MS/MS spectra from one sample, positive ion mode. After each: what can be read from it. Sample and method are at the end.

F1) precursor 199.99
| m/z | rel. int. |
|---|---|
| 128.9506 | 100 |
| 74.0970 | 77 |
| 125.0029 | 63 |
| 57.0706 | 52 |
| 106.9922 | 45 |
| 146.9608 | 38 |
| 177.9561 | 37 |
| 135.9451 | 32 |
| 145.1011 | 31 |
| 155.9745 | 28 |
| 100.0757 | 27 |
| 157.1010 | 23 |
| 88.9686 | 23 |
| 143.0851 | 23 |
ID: Likely iron adduct ion: FeC4H13O3Cl+. Confidence 0.94. RT = 5.0 min

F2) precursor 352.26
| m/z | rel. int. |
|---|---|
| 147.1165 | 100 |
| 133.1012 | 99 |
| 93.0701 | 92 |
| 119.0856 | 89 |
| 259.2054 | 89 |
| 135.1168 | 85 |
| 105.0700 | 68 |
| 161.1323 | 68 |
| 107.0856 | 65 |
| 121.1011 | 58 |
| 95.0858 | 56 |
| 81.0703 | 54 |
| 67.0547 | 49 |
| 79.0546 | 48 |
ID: Small ions: 161.1323 C12H17+, 119.0856 C9H11+, 107.0856 C8H11+, 105.0700 C8H9+, 95.0858 C7H11+, 93.0701 C7H9+, 81.0703 C6H9+, 79.0546 C6H7+, 67.0547 C5H7+. RT = 5.0 min

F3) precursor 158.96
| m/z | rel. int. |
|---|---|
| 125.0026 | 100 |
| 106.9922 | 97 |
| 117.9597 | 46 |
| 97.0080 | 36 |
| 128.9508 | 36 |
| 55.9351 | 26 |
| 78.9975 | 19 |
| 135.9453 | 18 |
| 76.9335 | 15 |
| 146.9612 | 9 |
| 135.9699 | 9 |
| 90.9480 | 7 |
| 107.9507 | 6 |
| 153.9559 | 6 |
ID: Likely calcium adduct ion: CaC4H2NO2Na+. Confidence 0.69. RT = 5.0 min

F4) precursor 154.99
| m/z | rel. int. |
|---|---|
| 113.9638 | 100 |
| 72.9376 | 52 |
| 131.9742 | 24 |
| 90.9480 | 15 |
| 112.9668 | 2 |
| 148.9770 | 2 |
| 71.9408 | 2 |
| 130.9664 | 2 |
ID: Reads as inorganic or metal-containing ion. Confidence 0.80. RT = 4.9 min

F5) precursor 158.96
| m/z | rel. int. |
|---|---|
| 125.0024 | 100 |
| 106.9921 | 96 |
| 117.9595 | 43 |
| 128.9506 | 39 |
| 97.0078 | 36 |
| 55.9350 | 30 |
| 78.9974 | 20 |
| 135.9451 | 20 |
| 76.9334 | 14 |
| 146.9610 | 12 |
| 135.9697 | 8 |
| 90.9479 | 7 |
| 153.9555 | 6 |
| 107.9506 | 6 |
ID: Likely calcium adduct ion: CaC4H2NO2Na+. Confidence 0.69. RT = 4.9 min

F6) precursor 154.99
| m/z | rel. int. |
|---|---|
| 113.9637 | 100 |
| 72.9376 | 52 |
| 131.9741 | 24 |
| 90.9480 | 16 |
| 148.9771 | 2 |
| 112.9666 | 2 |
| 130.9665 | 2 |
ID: Reads as inorganic or metal-containing ion. Confidence 0.80. RT = 5.0 min

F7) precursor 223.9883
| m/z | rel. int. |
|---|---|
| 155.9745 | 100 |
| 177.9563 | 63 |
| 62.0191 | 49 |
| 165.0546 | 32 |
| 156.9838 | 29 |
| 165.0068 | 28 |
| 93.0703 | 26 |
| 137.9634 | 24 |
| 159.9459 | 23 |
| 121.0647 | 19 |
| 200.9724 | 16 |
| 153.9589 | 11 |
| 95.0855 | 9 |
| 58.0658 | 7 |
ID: Reads as inorganic or metal-containing ion. Confidence 0.80. RT = 4.9 min

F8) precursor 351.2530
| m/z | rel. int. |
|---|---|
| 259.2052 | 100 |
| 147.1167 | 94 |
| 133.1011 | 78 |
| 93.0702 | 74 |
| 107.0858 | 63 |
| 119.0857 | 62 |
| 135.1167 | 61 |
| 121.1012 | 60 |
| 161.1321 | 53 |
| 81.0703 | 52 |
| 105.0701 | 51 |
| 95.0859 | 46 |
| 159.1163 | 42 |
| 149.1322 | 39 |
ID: Small ions: 149.1322 C11H17+, 147.1167 C11H15+, 119.0857 C9H11+, 107.0858 C8H11+, 105.0701 C8H9+, 95.0859 C7H11+, 93.0702 C7H9+, 81.0703 C6H9+. RT = 5.0 min

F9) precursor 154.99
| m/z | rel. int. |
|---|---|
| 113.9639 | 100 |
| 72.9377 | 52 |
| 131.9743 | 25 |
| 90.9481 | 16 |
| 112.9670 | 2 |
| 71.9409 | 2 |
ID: Reads as inorganic or metal-containing ion. Confidence 0.80. RT = 5.0 min

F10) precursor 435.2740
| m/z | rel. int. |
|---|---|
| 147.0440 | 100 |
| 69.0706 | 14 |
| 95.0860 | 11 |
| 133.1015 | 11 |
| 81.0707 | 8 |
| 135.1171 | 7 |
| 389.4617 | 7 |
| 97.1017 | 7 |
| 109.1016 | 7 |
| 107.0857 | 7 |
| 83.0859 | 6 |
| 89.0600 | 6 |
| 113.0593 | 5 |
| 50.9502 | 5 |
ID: Small ions: 109.1016 C8H13+, 107.0857 C8H11+, 97.1017 C7H13+, 95.0860 C7H11+, 89.0600 C4H9O2+, 83.0859 C6H11+. RT = 5.0 min

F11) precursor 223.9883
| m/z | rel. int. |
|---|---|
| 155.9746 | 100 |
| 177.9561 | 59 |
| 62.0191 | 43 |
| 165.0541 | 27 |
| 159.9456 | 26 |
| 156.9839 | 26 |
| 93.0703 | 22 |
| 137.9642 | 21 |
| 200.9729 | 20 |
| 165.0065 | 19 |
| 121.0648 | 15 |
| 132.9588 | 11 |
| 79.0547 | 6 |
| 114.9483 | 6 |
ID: Reads as inorganic or metal-containing ion. Confidence 0.80. RT = 5.0 min

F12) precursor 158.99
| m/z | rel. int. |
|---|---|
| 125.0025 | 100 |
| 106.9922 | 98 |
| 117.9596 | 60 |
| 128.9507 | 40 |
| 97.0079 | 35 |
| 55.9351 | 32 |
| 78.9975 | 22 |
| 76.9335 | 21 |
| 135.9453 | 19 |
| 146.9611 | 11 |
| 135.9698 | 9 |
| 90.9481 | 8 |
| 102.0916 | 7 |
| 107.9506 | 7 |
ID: Reads as inorganic or metal-containing ion. Confidence 0.80. RT = 5.1 min

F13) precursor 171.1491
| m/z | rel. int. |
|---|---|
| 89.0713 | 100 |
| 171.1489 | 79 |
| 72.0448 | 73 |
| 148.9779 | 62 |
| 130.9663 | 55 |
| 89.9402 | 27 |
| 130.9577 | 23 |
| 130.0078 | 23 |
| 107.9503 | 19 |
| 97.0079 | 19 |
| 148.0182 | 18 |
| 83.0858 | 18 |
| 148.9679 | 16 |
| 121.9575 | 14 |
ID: Small ions: 89.0713 C3H9N2O+, 83.0858 C6H11+, 72.0448 C3H6NO+. RT = 5.0 min

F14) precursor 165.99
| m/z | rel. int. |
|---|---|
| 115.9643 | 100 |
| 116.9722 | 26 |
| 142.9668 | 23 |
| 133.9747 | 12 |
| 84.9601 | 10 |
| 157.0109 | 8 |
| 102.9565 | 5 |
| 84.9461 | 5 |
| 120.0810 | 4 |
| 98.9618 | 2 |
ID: Reads as inorganic or metal-containing ion. Confidence 0.80. RT = 4.9 min

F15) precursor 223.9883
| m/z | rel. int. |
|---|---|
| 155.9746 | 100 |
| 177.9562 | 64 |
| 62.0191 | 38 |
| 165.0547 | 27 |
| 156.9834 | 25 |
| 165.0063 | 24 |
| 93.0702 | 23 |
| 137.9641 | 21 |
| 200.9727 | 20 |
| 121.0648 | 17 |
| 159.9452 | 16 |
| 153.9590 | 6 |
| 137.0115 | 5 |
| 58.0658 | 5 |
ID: Reads as inorganic or metal-containing ion. Confidence 0.80. RT = 5.1 min

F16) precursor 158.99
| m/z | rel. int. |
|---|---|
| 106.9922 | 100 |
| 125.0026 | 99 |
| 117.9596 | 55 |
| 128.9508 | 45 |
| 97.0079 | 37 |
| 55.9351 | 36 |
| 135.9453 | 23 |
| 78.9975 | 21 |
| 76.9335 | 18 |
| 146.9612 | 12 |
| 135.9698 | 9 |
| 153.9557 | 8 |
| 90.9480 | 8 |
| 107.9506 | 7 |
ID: Reads as inorganic or metal-containing ion. Confidence 0.80. RT = 5.0 min

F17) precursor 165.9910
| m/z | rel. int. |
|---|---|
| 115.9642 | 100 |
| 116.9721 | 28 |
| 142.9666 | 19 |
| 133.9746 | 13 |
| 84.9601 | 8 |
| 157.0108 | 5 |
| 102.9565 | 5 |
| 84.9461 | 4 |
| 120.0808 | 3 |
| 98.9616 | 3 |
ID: Reads as inorganic or metal-containing ion. Confidence 0.80. RT = 5.1 min

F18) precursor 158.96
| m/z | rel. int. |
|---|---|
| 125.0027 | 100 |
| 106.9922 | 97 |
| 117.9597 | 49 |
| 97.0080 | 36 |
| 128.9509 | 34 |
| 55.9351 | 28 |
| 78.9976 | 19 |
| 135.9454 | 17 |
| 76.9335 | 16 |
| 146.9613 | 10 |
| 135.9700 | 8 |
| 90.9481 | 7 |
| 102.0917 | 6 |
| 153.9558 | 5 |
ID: Likely calcium adduct ion: CaC4H2NO2Na+. Confidence 0.69. RT = 5.0 min

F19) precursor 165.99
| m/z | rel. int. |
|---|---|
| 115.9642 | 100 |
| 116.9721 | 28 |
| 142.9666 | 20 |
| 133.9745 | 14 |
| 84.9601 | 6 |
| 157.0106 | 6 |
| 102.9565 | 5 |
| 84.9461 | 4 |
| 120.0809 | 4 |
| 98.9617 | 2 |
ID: Reads as inorganic or metal-containing ion. Confidence 0.80. RT = 4.9 min

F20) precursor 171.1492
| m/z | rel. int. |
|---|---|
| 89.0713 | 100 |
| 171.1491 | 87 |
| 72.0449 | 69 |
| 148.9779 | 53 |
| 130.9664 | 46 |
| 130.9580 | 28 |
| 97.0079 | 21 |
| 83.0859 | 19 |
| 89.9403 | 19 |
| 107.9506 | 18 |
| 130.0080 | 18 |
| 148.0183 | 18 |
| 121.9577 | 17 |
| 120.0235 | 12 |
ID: Small ions: 89.0713 C3H9N2O+, 83.0859 C6H11+, 72.0449 C3H6NO+. RT = 5.1 min

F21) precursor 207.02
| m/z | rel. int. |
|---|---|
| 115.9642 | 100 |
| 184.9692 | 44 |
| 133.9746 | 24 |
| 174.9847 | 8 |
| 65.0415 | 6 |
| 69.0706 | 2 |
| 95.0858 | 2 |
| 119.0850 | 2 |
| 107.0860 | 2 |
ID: Reads as inorganic or metal-containing ion. Confidence 0.80. RT = 5.0 min

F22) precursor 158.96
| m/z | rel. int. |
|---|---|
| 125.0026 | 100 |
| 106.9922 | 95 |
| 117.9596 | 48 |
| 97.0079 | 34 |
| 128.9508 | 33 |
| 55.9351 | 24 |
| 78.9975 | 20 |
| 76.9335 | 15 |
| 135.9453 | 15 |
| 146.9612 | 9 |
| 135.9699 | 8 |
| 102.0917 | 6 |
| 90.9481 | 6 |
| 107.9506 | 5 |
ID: Likely calcium adduct ion: CaC4H2NO2Na+. Confidence 0.69. RT = 5.1 min

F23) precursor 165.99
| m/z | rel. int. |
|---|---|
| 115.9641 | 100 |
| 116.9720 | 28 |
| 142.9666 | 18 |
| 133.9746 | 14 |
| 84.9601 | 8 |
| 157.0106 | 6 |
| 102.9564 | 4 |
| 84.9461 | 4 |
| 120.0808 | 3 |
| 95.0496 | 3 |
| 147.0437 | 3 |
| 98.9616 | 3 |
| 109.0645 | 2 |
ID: Reads as inorganic or metal-containing ion. Confidence 0.80. RT = 5.0 min

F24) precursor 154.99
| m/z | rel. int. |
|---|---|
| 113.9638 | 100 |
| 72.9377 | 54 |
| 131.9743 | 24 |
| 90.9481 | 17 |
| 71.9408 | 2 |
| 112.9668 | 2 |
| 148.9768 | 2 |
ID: Reads as inorganic or metal-containing ion. Confidence 0.80. RT = 5.1 min

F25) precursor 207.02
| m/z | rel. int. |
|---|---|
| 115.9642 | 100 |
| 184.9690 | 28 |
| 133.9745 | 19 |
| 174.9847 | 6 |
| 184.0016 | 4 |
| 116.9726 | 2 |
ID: Reads as inorganic or metal-containing ion. Confidence 0.80. RT = 5.1 min

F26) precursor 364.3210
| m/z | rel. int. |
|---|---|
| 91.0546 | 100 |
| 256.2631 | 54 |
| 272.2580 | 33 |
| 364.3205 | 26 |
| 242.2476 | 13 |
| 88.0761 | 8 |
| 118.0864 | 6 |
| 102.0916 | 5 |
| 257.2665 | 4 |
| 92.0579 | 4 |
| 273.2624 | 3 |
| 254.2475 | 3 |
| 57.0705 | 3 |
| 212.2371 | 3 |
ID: Small ions: 118.0864 C5H12NO2+, 102.0916 C5H12NO+, 91.0546 C7H7+, 88.0761 C4H10NO+. RT = 5.0 min

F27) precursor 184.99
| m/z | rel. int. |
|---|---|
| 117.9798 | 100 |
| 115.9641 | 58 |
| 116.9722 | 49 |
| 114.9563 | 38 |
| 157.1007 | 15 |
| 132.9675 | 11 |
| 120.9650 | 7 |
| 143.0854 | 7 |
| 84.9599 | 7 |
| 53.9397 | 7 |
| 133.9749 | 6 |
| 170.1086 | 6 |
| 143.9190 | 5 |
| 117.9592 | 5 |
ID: Reads as inorganic or metal-containing ion. Confidence 0.80. RT = 5.0 min

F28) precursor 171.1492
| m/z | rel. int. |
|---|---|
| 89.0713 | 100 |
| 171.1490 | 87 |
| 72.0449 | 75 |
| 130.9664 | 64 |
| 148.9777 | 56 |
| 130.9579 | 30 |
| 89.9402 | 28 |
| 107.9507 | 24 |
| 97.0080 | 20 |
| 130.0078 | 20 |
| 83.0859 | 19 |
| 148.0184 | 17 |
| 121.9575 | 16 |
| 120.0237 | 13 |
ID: Small ions: 89.0713 C3H9N2O+, 83.0859 C6H11+, 72.0449 C3H6NO+. RT = 4.9 min

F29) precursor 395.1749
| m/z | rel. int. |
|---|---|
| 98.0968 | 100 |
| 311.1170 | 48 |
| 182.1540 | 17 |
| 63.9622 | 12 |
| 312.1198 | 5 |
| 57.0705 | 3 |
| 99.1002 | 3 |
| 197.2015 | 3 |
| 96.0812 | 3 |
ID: Small ions: 98.0968 C6H12N+. RT = 5.1 min

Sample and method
Organism or sample type: Euphorbiaceae
MS platform: Q-Exactive Plus
Preparation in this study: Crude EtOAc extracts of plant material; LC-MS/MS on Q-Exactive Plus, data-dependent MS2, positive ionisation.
Extract: ethyl acetate
Setting: New Caledonia
Material: plant crude extract
Method: Q-Exactive Plus, ddMS2, positive mode
Title: New Caledonian Euphorbiaceae part2
MassIVE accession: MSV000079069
